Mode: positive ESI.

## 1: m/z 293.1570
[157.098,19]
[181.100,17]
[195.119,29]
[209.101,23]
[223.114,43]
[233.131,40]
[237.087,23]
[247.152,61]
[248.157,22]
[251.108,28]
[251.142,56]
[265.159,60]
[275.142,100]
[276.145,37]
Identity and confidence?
Neutral losses: C3H6 to 251.108, CH2O2 to 247.152. No formula scored well. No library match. Retention 177 s.

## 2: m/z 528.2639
[195.118,6] "C15H15+"
[247.149,11] "C19H19+"
[251.143,6] "C18H19O+"
[265.159,24] "C19H21O+"
[275.136,17]
[283.169,19] "C19H23O2+"
[293.154,50] "C20H21O2+"
[311.164,100] "C20H23O3+"
[329.173,9] "C20H25O4+ loss of C9H13NO4"
[353.173,11] "C22H25O4+ loss of C7H13NO4"
[371.185,11] "C22H27O5+ loss of C7H11NO3"
[389.196,88] "C22H29O6+ loss of C7H9NO2"
[390.199,21]
[451.209,7] "C27H31O6+ loss of C2H7NO2"
What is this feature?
Ion C29H38NO8+, likely [M+NH4]+ of C29H34O8; structure open. This scan alone may not settle the call. Retention 181 s.

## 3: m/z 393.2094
[83.049,100] "C5H7O+"
[101.058,8] "C5H9O2+"
[149.024,91] "C8H5O3+"
[151.028,10]
[223.147,10] "C17H19+ loss of C8H10O4"
[229.088,15] "C14H13O3+ loss of C11H16O"
[237.175,9]
[265.163,23]
[293.153,29] "C20H21O2+ loss of C5H8O2"
[294.156,11]
[295.181,13]
[309.139,10]
[311.160,35] "C20H23O3+ loss of C5H6O"
[375.193,12] "C25H27O3+ loss of H2O"
What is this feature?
Ion formula probably C25H29O4+. This ion alone may not settle the call. Retention 182 s.

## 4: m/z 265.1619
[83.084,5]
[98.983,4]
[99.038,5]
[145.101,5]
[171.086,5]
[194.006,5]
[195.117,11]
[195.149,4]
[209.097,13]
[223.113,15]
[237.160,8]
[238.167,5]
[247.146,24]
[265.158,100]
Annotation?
Ion formula probably C19H21O+. Possibly formed in the source. Retention 182 s.

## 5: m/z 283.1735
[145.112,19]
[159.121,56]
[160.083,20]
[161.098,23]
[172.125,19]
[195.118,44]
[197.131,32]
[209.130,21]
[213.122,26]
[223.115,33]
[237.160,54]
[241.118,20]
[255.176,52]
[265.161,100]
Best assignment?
Neutral losses: H2O to 265.161. No formula scored well. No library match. Retention 184 s.

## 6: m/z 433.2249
[135.083,22]
[189.093,20]
[191.104,20] "C12H15O2+"
[225.126,20] "C16H17O+"
[239.173,19]
[267.177,25] "C12H27O6+ loss of C12H6O"
[285.187,23] "C19H25O2+ loss of C5H8O5"
[293.155,38]
[295.164,46]
[311.164,37] "C20H23O3+ loss of C4H10O4"
[312.167,21]
[313.180,100]
[373.198,26] "C22H29O5+ loss of C2H4O2"
[433.220,63] "C24H33O7+ (precursor)"
Which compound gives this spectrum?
Ion formula probably C24H33O7+. This scan alone may not settle the call. Retention 186 s.

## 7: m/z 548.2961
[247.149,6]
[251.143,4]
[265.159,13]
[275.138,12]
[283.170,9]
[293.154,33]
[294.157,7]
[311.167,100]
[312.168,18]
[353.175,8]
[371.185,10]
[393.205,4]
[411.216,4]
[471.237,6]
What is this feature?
Candidate ion formulas, none certain: C26H47NO9P+ 0.14. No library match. Retention 186 s.

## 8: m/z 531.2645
[83.048,20] "C5H7O+"
[235.148,20] "C18H19+"
[249.165,21] "C19H21+"
[265.160,24] "C19H21O+"
[267.172,23] "C19H23O+"
[277.158,77] "C20H21O+"
[293.153,54] "C20H21O2+"
[295.168,75]
[311.164,100] "C20H23O3+"
[312.167,22]
[337.181,19] "C22H25O3+ loss of C7H14O6"
[371.184,17] "C22H27O5+ loss of C7H12O4"
[377.210,24] "C25H29O3+ loss of C4H10O6"
[497.254,31]
What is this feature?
Ion formula probably C29H39O9+. Retention 188 s.

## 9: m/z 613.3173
[87.044,23] "C4H7O2+"
[175.086,39] "C10H11N2O+"
[183.118,25] "C14H15+"
[256.138,27] "C9H22NO7+"
[295.172,68]
[313.180,50]
[393.161,43] "C19H25N2O7+"
[413.192,34]
[415.209,90]
[417.213,41]
[495.243,71] "C28H35N2O6+ loss of C5H10O3"
[539.258,25]
[555.259,100] "C31H39O9+ loss of C2H6N2"
[556.263,34]
Annotation?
Ion formula probably C33H45N2O9+. This ion alone may not settle the call. Retention 200 s.

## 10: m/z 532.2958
[83.048,14] "C5H7O+"
[235.111,14] "C17H15O+"
[249.164,29] "C19H21+"
[267.174,30] "C19H23O+"
[277.158,100] "C20H21O+"
[278.162,24]
[295.168,89]
[296.172,19]
[311.164,13] "C20H23O3+"
[313.180,13]
[337.179,21] "C22H25O3+ loss of C7H17NO5"
[355.190,48] "C22H27O4+ loss of C7H15NO4"
[377.208,10]
[455.240,11] "C27H35O6+ loss of C2H7NO2"
Which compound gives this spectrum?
Ion formula probably C29H42NO8+. This ion alone may not settle the call. Retention 201 s.

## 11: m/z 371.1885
[195.116,21] "C15H15+ loss of C7H12O5"
[203.107,22] "C13H15O2+ loss of C9H12O3"
[239.178,12] "C18H23+ loss of C4H4O5"
[241.120,21] "C16H17O2+ loss of C6H10O3"
[255.183,12]
[265.155,23] "C19H21O+ loss of C3H6O4"
[283.169,14] "C19H23O2+ loss of C3H4O3"
[293.152,42] "C20H21O2+ loss of C2H6O3"
[294.162,13]
[295.169,16]
[311.165,100] "C20H23O3+ loss of C2H4O2"
[312.164,32]
[313.175,13]
[371.192,27]
Best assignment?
Composition C22H27O5+; not identified further. This scan alone may not settle the call. Retention 210 s.

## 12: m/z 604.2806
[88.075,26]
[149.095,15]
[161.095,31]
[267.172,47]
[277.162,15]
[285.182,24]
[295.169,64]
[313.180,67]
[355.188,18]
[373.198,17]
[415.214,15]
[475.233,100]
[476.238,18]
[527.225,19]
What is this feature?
Neutral losses: C5H7NO3 to 475.233. Low-mass fragments fit 88.075 C4H10NO+. No formula scored well. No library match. Retention 210 s.

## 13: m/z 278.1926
[91.053,8] "C7H7+ loss of C13H17N"
[105.070,8] "C8H9+ loss of C12H15N"
[117.068,8] "C9H9+ loss of C11H15N"
[149.023,19]
[155.086,2] "C12H11+ loss of C8H13N"
[161.094,2]
[191.086,3] "C15H11+ loss of C5H13N"
[204.092,2]
[218.113,3]
[221.117,5]
[233.133,25] "C18H17+ loss of C2H7N"
[234.137,5]
[235.172,2]
[278.190,100] "C20H24N+ (precursor)"
What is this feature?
Composition C20H24N+; not identified further. This scan alone may not settle the call. Retention 212 s.

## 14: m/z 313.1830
[105.069,45] "C8H9+"
[123.081,27] "C8H11O+ loss of C12H14O2"
[131.084,22] "C10H11+ loss of C10H14O3"
[143.085,23] "C11H11+ loss of C9H14O3"
[171.118,21] "C13H15+ loss of C7H10O3"
[207.117,44] "C16H15+ loss of C4H10O3"
[211.113,36] "C15H15O+ loss of C5H10O2"
[217.123,26] "C14H17O2+ loss of C6H8O"
[225.132,22]
[249.162,27] "C19H21+ loss of CH2O2 + H2O"
[267.175,53] "C19H23O+ loss of CH2O2"
[277.158,28] "C20H21O+ loss of 2 H2O"
[295.168,100]
[296.169,39]
Identity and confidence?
Ion formula probably C20H25O3+. This scan alone may not settle the call. Retention 214 s.

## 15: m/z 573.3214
[105.033,16] "C7H5O+"
[187.112,14] "C13H15O+"
[197.139,11]
[267.174,28] "C19H23O+"
[268.180,11]
[277.160,11] "C20H21O+"
[285.184,11]
[295.169,28]
[313.181,100]
[373.201,16] "C22H29O5+"
[433.222,44] "C24H33O7+ loss of C7H12N2O"
[495.236,14] "C29H35O7+ loss of C2H10N2O"
[537.248,16]
[571.228,31]
What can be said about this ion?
Ion formula probably C31H45N2O8+. This ion alone may not settle the call. Retention 218 s.

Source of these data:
Species: Euphorbia abdelkuri
MS platform: Maxis II q-TOF
Study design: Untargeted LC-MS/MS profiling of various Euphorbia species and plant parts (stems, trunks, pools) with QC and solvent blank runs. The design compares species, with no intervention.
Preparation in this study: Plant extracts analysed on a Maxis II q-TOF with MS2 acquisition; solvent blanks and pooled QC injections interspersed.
Project: Various plant parts
Tags: Euphorbia, LC-MS
Accession: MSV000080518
